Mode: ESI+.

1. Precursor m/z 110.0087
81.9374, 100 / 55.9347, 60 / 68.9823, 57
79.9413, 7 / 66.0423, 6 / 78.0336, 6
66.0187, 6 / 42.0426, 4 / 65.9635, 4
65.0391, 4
Reads as inorganic or metal-containing ion.

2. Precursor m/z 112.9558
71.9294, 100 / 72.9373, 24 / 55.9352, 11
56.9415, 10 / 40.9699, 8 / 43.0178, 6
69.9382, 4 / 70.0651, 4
Reads as inorganic or metal-containing ion.

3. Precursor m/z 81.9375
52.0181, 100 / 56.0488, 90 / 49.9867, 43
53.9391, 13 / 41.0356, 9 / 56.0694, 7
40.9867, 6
No confident formula. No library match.

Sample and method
Organism or sample type: Homo sapiens
MS platform: 6545 Q-TOF LC/MS
Study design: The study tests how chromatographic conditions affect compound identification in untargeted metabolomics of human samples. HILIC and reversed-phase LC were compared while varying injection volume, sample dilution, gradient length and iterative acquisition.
Study: Metabolomics Workbench ST001753 - GNPS Modifying Chromatography Conditions for Improved Unknown Feature Identification in Untargeted Metabolomics
